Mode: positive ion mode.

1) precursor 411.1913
25-100%: m/z 177.0548 [C10H9O3+ feruloyl acylium] / 147.0442 [C9H7O2+ coumaroyl acylium] / 145.0285 [C9H5O2+]
5-25%: m/z 235.1443 [C13H19N2O2+ (*NCCCCNC(=O)C=Cc1ccc(O)cc1)] / 265.1545 [C14H21N2O3+] / 218.1177 [C13H16NO2+ (*CCCCNC(=O)C=Cc1ccc(O)cc1)] / 89.1074 [C4H13N2+]
0-5%: m/z 72.0811 [C4H10N+] / 248.1283 [C14H18NO3+ (*CCCCNC(=O)C=Cc1ccc(O)c(OC)c1)] / 178.0584 / 117.0337 / 119.0489
ID: Likely COc1cc(C=CC(=O)NCCCCNC(=O)C=Cc2ccc(O)cc2)ccc1O (C23H26N2O5, [M+H]+). tR 4.0 min.
Ranked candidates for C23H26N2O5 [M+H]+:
  COc1cc(C=CC(=O)NCCCCNC(=O)C=Cc2ccc(O)cc2)ccc1O: 0.73
  Coumaroyl feruloylputrescine, COc1cc(C=CC(=O)N(CCCCN)C(=O)C=Cc2ccc(O)cc2)ccc1O: 0.04
  none of these: 0.23

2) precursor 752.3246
25-100%: m/z 120.0809 [C8H10N+] / 86.0966 [C5H12N+] / 70.0655 [C4H8N+] / 202.0867 [C12H12NO2+]
5-25%: m/z 72.0811 [C4H10N+] / 129.1024 / 263.1034 / 84.0810 [C5H10N+] / 84.0447 [C4H6NO+] / 219.1137 [C12H15N2O2+] / 110.0716 [C5H8N3+] / 159.0768 [C6H11N2O3+]
0-5%: m/z 159.0918 [C10H11N2+] / 320.1269 / 160.0760 [C10H10NO+] / 121.0846 / 101.0706 / 376.1539 / 155.0817 / 217.1323 / 259.1069 / 86.0601
ID: Best ion formula, uncertain: C36H46N7O11+. A better scan would help confirm this. tR 4.0 min.

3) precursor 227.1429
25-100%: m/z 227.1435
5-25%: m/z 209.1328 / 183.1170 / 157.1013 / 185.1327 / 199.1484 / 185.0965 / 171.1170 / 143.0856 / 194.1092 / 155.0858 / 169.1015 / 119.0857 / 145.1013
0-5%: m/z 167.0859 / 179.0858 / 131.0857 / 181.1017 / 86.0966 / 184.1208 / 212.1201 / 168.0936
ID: Losses from the precursor: H2O to 209.1328, CO to 199.1484, C2H2O to 185.1327, C3H6 to 185.0965. Low-mass fragments fit 171.1170 C13H15+, 169.1015 C13H13+, 157.1013 C12H13+, 155.0858 C12H11+, 145.1013 C11H13+, 143.0856 C11H11+, 131.0857 C10H11+, 119.0857 C9H11+. No formula scored well. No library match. tR 4.0 min.

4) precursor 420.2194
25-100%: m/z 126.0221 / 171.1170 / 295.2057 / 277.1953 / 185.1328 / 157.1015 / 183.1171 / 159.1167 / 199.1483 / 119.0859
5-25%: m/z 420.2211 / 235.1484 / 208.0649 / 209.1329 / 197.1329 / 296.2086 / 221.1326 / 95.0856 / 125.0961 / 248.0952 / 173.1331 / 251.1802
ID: Low-mass fragments fit 173.1331 C13H17+, 171.1170 C13H15+, 159.1167 C12H15+, 157.1015 C12H13+, 125.0961 C8H13O+, 119.0859 C9H11+, 95.0856 C7H11+. Candidate ion formulas, none certain: C23H34NO4S+ (score 0.50, explains 96%). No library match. tR 4.0 min.

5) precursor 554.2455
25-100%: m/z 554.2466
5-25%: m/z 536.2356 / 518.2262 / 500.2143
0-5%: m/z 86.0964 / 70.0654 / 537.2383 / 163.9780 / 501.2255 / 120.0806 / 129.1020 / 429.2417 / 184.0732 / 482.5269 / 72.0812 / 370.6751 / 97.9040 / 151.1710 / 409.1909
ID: Losses from the precursor: H2O to 536.2356, 2 H2O to 518.2262, 3 H2O to 500.2143. Low-mass fragments fit 120.0806 C8H10N+, 86.0964 C5H12N+, 70.0654 C4H8N+. Possible markers: 70.0654 (proline immonium). No formula scored well. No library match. tR 4.1 min.

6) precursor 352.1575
25-100%: m/z 227.1433 [C16H19O+] / 199.1482 [C15H19+] / 185.1329 [C14H17+] / 157.1014 [C12H13+] / 126.0221 [C2H8NO3S+] / 183.1171 [C14H15+] / 162.0552 [C9H8NO2+] / 209.1333 [C16H17+]
5-25%: m/z 185.0965 [C13H13O+] / 93.0698 [C7H9+] / 119.0856 [C9H11+] / 352.1583 [C18H26NO4S+ (precursor)] / 145.1013 [C11H13+] / 67.0547 [C5H7+] / 169.1011 [C13H13+] / 81.0702 [C6H9+] / 171.1167 [C13H15+] / 277.2154 / 143.0859 [C11H11+]
0-5%: m/z 121.1013 [C9H13+] / 208.0635 [C7H14NO4S+] / 95.0855 [C7H11+]
ID: Best ion formula, uncertain: C18H26NO4S+. tR 4.1 min.

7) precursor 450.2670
25-100%: m/z 161.1328 [C12H17+] / 126.0222 [C2H8NO3S+] / 450.2679 [C25H40NO4S+ (precursor)] / 147.1171 [C11H15+] / 135.1170 [C10H15+] / 325.2543 / 283.2430 [C21H31+] / 177.1277 [C12H17O+] / 201.1645 [C15H21+] / 149.1323 [C11H17+] / 121.1012 [C9H13+] / 122.0274 [C3H8NO2S+] / 175.1483 [C13H19+]
5-25%: m/z 109.1014 [C8H13+] / 208.0634 [C7H14NO4S+] / 307.2422 [C23H31+] / 107.0858 [C8H11+] / 133.1014 [C10H13+] / 93.0701 [C7H9+] / 119.0856 [C9H11+] / 105.0699 [C8H9+] / 187.1484 [C14H19+]
ID: Tentatively CC(CC(=O)NCCS(=O)(=O)O)C1CCC2C3C(O)CC4CC(O)CCC4(C)C3CCC12C or a related isomer (C25H43NO6S, [M+H-2H2O]+). Class: Steroids and steroid derivatives. tR 4.1 min.

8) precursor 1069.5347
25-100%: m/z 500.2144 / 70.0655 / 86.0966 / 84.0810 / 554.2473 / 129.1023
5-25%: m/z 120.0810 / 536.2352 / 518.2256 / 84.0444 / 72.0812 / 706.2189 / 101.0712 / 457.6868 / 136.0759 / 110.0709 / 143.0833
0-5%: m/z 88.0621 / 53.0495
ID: Low-mass fragments fit 136.0759 C8H10NO+, 120.0810 C8H10N+, 110.0709 C5H8N3+, 101.0712 C4H9N2O+, 86.0966 C5H12N+, 84.0810 C5H10N+, 84.0444 C4H6NO+, 72.0812 C4H10N+, 70.0655 C4H8N+. Possible markers: 120.0810 (phenylalanine immonium), 86.0966 (leucine or isoleucine immonium), 84.0810 (lysine or pipecolate immonium). No formula scored well. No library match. tR 4.1 min.

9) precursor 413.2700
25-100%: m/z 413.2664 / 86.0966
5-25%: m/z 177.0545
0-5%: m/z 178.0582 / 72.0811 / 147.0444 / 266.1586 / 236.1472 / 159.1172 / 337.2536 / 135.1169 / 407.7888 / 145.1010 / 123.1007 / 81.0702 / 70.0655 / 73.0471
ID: Low-mass fragments fit 159.1172 C12H15+, 145.1010 C11H13+, 135.1169 C10H15+, 86.0966 C5H12N+, 81.0702 C6H9+, 72.0811 C4H10N+, 70.0655 C4H8N+. Possible markers: 86.0966 (leucine or isoleucine immonium). No formula scored well. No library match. tR 4.1 min.

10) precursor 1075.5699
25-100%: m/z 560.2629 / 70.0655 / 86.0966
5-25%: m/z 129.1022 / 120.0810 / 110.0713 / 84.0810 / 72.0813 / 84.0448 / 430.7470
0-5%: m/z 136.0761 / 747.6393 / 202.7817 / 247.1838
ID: Low-mass fragments fit 120.0810 C8H10N+, 110.0713 C5H8N3+, 86.0966 C5H12N+, 84.0810 C5H10N+, 84.0448 C4H6NO+, 72.0813 C4H10N+, 70.0655 C4H8N+. Possible markers: 86.0966 (leucine or isoleucine immonium), 70.0655 (proline immonium). No formula scored well. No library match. tR 4.1 min.

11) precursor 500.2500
25-100%: m/z 151.0755 [C9H11O2+] / 126.0221 / 289.1797 [C18H25O3+] / 191.1068 [C12H15O2+]
5-25%: m/z 128.0178 / 271.1691 [C18H23O2+] / 338.2567 / 141.0184 [C6H5O4+] / 175.0757 [C11H11O2+] / 463.2707 / 307.1897 [C18H27O4+] / 337.2527 / 159.1165 [C12H15+] / 320.2452 / 481.2818 / 290.1837 / 163.0753 [C10H11O2+] / 356.2669
0-5%: m/z 177.0913 [C11H13O2+] / 127.0262 / 464.2681 / 261.1851 [C17H25O2+]
ID: C24H38NO10+; most likely C24H34O10 as [M+NH4]+. No structure assigned. tR 4.2 min.

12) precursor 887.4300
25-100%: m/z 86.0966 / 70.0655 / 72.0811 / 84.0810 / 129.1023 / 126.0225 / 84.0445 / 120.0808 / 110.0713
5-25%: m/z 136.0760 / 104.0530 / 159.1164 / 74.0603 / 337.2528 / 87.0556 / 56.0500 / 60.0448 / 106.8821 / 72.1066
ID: Low-mass fragments fit 159.1164 C12H15+, 136.0760 C8H10NO+, 120.0808 C8H10N+, 110.0713 C5H8N3+, 87.0556 C3H7N2O+, 86.0966 C5H12N+, 84.0810 C5H10N+, 84.0445 C4H6NO+, 74.0603 C3H8NO+, 72.0811 C4H10N+, 70.0655 C4H8N+, 60.0448 C2H6NO+, 56.0500 C3H6N+. Possible markers: 120.0808 (phenylalanine immonium), 110.0713 (histidine immonium), 86.0966 (leucine or isoleucine immonium). No formula scored well. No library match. tR 4.2 min.

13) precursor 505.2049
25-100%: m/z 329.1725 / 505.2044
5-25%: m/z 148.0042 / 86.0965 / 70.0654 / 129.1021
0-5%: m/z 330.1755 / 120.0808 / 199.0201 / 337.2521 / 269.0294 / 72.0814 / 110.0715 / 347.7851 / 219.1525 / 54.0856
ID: Losses from the precursor: C6H8O6 to 329.1725. Low-mass fragments fit 86.0965 C5H12N+, 70.0654 C4H8N+. Possible markers: 86.0965 (leucine or isoleucine immonium). No formula scored well. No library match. tR 4.2 min.

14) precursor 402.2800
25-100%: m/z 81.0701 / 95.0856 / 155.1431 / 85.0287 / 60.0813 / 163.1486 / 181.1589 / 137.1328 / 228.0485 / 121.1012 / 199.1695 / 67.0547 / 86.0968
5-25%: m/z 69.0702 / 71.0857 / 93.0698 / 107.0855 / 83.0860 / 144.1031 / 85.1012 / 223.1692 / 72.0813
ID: Low-mass fragments fit 163.1486 C12H19+, 155.1431 C10H19O+, 137.1328 C10H17+, 121.1012 C9H13+, 107.0855 C8H11+, 95.0856 C7H11+, 93.0698 C7H9+, 86.0968 C5H12N+, 85.1012 C6H13+, 85.0287 C4H5O2+, 83.0860 C6H11+, 81.0701 C6H9+, 72.0813 C4H10N+, 71.0857 C5H11+, 69.0702 C5H9+, 67.0547 C5H7+, 60.0813 C3H10N+. Possible markers: 86.0968 (leucine or isoleucine immonium), 85.0287 (the acylcarnitine marker). Candidate ion formulas, none certain: C28H36NO+ (score 0.37, explains 81%). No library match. tR 4.2 min.

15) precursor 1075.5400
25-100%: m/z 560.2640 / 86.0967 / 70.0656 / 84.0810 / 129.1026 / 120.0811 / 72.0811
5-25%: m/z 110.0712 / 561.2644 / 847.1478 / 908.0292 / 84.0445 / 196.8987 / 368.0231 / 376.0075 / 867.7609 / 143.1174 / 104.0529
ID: Low-mass fragments fit 120.0811 C8H10N+, 110.0712 C5H8N3+, 86.0967 C5H12N+, 84.0810 C5H10N+, 84.0445 C4H6NO+, 72.0811 C4H10N+, 70.0656 C4H8N+. Possible markers: 120.0811 (phenylalanine immonium), 86.0967 (leucine or isoleucine immonium), 84.0810 (lysine or pipecolate immonium). No formula scored well. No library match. tR 4.2 min.

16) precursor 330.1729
25-100%: m/z 330.1735 [C16H28NO4S+ (precursor)] / 132.0115 [C4H6NO2S+]
5-25%: m/z 228.0479 / 133.1013 [C10H13+] / 209.0993 [C12H17OS+] / 226.1810 [C13H24NO2+] / 93.0700 [C7H9+] / 284.1688 [C15H26NO2S+] / 298.1465 [C15H24NO3S+] / 157.1017 [C12H13+] / 97.0107 [C5H5S+] / 131.0853 [C10H11+] / 81.0702 [C6H9+] / 194.1542 [C12H20NO+] / 147.1167 [C11H15+] / 175.1121 [C12H15O+] / 56.0499 [C3H6N+] / 88.0395 [C3H6NO2+] / 270.1521 [C14H24NO2S+] / 86.0061 [C3H4NS+] / 159.1172 [C12H15+] / 91.0544 [C7H7+]
ID: Best ion formula, uncertain: C16H28NO4S+. tR 4.2 min.
Ranked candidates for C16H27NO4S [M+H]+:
  COC(=O)CCCCCCC=CCCC1NC(C(=O)O)CS1 (in silico): 0.11
  none of these: 0.89

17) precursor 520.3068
25-100%: m/z 520.3087 [C27H47NNaO5S+ (precursor)] / 148.0040 / 456.3085 [C26H43NNaO4+]
5-25%: m/z 395.2564 / 502.2605 / 86.0966 [C5H12N+] / 129.1023 / 484.2496 / 72.0811 [C4H10N+] / 289.1780 [C16H26NaO3+] / 457.3154
0-5%: m/z 70.0655 [C4H8N+] / 104.0528 / 357.2419 / 84.0811 / 359.2381 / 337.2540 / 84.0450 / 329.3261 / 121.1010
ID: C27H47NNaO5S+; most likely C27H47NO5S as [M+Na]+. No structure assigned. tR 4.3 min.
Ranked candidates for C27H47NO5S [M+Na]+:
  CC1CCC2(C)C(C1)CC(O)C1C2CCC2(C)C(C(C)CCC(=O)NCCS(=O)(=O)O)CCC12: 0.08
  CC(CCC(=O)NCCS(=O)(=O)O)C1CCC2C1(C)CCC1C3(C)CCCCC3CC(O)C12C: 0.07
  COC1CCC2(C)C(CCC3C2CCC2(C)C(C(C)CCC(=O)NCCS(=O)(=O)O)CCC32)C1 (in silico): 0.07
  CC(CCCC(=O)NCCS(=O)(=O)O)C1CCC2C3CCC4CC(O)CCC4(C)C3CCC12C (in silico): 0.04
  CC(CC(C)C1CCC2C3CCC4CC(O)CCC4(C)C3CCC12C)C(=O)NCCS(=O)(=O)O: 0.04
  none of these: 0.70

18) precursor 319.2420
25-100%: m/z 319.2429 [C24H31+ (precursor)] / 209.1329 [C16H17+]
5-25%: m/z 301.2141 / 223.1491 [C17H19+]
0-5%: m/z 87.0443 / 263.1807 [C20H23+] / 283.2069 / 131.0858 [C10H11+] / 159.1173 [C12H15+] / 146.0594 / 181.1017 [C14H13+] / 81.0702 [C6H9+] / 143.0853 [C11H11+] / 145.1017 [C11H13+] / 95.0857 [C7H11+] / 121.1011 [C9H13+] / 185.1331 [C14H17+] / 275.1998 / 157.1015 [C12H13+] / 147.0434 / 255.1788 / 309.7377
ID: Composition C24H31+; not identified further. A better scan would help confirm this. tR 4.3 min.

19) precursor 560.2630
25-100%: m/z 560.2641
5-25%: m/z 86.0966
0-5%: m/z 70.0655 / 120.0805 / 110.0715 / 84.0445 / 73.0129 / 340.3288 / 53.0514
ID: Low-mass fragments fit 120.0805 C8H10N+, 110.0715 C5H8N3+, 86.0966 C5H12N+, 84.0445 C4H6NO+, 70.0655 C4H8N+. Possible markers: 120.0805 (phenylalanine immonium), 110.0715 (histidine immonium), 86.0966 (leucine or isoleucine immonium). No formula scored well. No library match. tR 4.3 min.

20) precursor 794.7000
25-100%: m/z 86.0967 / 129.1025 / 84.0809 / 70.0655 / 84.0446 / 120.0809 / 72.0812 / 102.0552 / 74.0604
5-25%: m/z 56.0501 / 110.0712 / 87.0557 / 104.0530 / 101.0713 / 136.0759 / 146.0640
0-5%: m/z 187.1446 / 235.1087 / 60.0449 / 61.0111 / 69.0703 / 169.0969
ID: Low-mass fragments fit 136.0759 C8H10NO+, 120.0809 C8H10N+, 110.0712 C5H8N3+, 102.0552 C4H8NO2+, 101.0713 C4H9N2O+, 87.0557 C3H7N2O+, 86.0967 C5H12N+, 84.0809 C5H10N+, 84.0446 C4H6NO+, 74.0604 C3H8NO+, 72.0812 C4H10N+, 70.0655 C4H8N+, 56.0501 C3H6N+. Possible markers: 120.0809 (phenylalanine immonium), 110.0712 (histidine immonium), 86.0967 (leucine or isoleucine immonium). No formula scored well. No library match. tR 4.3 min.

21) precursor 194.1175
25-100%: m/z 194.1182 [C11H16NO2+ (precursor)] / 135.0442 [C8H7O2+]
5-25%: m/z 58.0657 [C3H8N+]
0-5%: m/z 179.0857 / 107.0492 [C7H7O+] / 81.0701 / 136.0478 / 93.0702 / 95.0856 / 177.1284 / 81.0335 / 133.1016 / 107.0858 / 147.1169 / 91.0545
ID: Tentatively (4-carboxyphenyl)methyl-trimethylazanium, C[N+](C)(C)Cc1ccc(C(=O)O)cc1 (C11H16NO2, [M]+). tR 4.3 min.
Ranked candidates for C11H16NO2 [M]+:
  (4-carboxyphenyl)methyl-trimethylazanium, C[N+](C)(C)Cc1ccc(C(=O)O)cc1: 0.57
  (3-carboxyphenyl)methyl-trimethylazanium, C[N+](C)(C)Cc1cccc(C(=O)O)c1: 0.06
  none of these: 0.37

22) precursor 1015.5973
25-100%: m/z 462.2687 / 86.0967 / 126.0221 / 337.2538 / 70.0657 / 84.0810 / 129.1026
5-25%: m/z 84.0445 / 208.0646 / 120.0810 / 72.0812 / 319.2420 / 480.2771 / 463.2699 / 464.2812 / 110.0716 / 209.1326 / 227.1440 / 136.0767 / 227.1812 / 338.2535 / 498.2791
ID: Low-mass fragments fit 120.0810 C8H10N+, 110.0716 C5H8N3+, 86.0967 C5H12N+, 84.0810 C5H10N+, 84.0445 C4H6NO+, 72.0812 C4H10N+, 70.0657 C4H8N+. Possible markers: 120.0810 (phenylalanine immonium), 86.0967 (leucine or isoleucine immonium), 84.0810 (lysine or pipecolate immonium). No formula scored well. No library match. tR 4.4 min.

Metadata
Source: Mus musculus
MS platform: Q Exactive
Study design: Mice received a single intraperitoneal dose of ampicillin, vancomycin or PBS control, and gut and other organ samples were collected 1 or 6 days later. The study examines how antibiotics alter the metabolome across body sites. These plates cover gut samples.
Sample metadata: material: jejunum; extract: methanol-water (1:1); method: reverse phase C18, positive ESI, Q Exactive
Title: ABX 3D Mouse Plates 1-16
